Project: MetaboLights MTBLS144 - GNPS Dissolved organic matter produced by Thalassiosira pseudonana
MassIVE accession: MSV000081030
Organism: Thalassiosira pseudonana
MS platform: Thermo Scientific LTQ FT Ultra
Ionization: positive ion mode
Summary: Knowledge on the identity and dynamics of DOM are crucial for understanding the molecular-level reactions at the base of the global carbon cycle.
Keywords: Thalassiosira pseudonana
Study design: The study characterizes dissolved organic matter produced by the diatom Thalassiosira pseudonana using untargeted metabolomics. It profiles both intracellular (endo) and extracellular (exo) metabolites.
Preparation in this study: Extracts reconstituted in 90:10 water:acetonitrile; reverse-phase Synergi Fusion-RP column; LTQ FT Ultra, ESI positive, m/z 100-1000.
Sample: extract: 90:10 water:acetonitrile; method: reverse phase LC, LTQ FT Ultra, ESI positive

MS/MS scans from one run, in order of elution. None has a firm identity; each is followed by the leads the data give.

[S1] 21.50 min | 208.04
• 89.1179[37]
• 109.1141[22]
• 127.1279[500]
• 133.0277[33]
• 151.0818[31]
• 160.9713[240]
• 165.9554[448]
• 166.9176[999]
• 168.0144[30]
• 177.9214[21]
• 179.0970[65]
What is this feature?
Likely inorganic or metal-containing ion. A better scan would help confirm this. Estimated probability 0.78.

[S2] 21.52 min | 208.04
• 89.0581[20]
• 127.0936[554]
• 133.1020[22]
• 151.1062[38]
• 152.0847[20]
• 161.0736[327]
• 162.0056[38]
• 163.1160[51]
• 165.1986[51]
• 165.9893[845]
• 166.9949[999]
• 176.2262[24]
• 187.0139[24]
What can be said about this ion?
Likely inorganic or metal-containing ion. A better scan would help confirm this. Estimated probability 0.76.

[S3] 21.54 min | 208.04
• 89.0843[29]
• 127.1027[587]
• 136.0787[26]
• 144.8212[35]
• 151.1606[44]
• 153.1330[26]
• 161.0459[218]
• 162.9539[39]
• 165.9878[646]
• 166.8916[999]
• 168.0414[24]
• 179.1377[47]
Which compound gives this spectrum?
Likely inorganic or metal-containing ion. A better scan would help confirm this. Estimated probability 0.77.

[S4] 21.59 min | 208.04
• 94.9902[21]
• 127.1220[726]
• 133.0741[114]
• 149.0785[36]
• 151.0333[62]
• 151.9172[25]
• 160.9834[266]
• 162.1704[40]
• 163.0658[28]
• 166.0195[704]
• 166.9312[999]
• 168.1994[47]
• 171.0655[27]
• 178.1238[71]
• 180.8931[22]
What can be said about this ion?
Likely inorganic or metal-containing ion. A better scan would help confirm this. Estimated probability 0.78.

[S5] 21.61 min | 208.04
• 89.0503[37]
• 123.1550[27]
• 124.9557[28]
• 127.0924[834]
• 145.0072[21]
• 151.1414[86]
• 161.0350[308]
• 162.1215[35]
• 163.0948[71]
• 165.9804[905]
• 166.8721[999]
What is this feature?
Likely inorganic or metal-containing ion. A better scan would help confirm this. Estimated probability 0.77.

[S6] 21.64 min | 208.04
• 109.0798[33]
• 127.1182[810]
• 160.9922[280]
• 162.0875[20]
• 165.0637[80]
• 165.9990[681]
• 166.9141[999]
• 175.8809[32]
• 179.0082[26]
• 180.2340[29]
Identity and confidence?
Likely inorganic or metal-containing ion. A better scan would help confirm this. Estimated probability 0.78.

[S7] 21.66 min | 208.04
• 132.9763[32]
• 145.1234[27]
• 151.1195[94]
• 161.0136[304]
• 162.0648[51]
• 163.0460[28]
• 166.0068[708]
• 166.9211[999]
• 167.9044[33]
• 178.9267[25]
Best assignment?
Likely inorganic or metal-containing ion. A better scan would help confirm this. Estimated probability 0.65.

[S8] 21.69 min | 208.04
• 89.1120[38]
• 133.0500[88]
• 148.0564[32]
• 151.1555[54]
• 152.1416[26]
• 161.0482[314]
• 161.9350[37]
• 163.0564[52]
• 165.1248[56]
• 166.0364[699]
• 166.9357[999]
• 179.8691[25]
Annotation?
Likely inorganic or metal-containing ion. A better scan would help confirm this. Estimated probability 0.78.
